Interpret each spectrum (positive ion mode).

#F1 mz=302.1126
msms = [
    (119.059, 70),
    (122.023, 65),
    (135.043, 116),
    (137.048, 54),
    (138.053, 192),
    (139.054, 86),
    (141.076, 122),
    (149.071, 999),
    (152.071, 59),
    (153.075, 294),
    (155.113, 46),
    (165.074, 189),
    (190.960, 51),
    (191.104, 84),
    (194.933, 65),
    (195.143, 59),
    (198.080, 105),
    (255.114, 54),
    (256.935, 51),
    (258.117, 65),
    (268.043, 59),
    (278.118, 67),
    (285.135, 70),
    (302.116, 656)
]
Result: Low-mass fragments fit 152.071 C8H10NO2+, 141.076 C5H9N4O+. It comes off at 2.8 min.

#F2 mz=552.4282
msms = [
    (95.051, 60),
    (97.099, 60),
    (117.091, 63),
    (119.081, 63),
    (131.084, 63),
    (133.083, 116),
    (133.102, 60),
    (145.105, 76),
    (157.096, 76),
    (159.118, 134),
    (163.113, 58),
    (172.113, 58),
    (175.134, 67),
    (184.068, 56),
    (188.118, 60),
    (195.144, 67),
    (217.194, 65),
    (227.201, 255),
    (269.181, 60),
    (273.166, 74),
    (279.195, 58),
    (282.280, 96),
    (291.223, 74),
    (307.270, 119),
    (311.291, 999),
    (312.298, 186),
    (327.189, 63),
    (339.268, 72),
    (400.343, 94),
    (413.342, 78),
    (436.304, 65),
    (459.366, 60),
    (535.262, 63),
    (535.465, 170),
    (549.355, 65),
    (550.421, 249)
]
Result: Low-mass fragments fit 119.081 C4H11N2O2+, 117.091 C6H13O2+. It comes off at 8.5 min.

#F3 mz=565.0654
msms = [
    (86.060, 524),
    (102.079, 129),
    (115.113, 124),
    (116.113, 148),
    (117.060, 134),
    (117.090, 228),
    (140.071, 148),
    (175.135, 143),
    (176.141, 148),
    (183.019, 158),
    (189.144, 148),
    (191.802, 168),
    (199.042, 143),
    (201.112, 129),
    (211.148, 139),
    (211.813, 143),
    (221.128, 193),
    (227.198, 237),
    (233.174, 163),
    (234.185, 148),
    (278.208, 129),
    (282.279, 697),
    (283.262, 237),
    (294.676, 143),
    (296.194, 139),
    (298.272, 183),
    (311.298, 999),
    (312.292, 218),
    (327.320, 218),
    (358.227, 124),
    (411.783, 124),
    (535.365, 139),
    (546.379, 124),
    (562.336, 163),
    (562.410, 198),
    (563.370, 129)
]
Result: Low-mass fragments fit 140.071 C7H10NO2+, 86.060 C4H8NO+. It comes off at 8.6 min.

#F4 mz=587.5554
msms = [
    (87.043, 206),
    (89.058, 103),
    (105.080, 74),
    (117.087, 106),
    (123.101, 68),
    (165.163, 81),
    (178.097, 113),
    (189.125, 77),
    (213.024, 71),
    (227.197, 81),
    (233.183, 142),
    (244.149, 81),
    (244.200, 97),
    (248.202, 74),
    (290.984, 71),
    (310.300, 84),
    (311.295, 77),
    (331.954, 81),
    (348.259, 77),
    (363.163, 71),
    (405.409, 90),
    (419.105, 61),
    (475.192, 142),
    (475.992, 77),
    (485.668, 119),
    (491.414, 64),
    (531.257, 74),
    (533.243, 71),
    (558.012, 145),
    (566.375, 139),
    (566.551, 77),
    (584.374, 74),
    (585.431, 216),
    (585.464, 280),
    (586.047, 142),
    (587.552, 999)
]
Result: Low-mass fragments fit 165.163 C12H21+, 87.043 C4H7O2+. It comes off at 9.0 min.

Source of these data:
Organism or sample type: Homo sapiens
Acquired on: maXis
Study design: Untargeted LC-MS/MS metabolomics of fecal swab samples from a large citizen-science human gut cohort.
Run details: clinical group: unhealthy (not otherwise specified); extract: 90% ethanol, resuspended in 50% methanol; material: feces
Dataset: AmericanGut3K dataset
MassIVE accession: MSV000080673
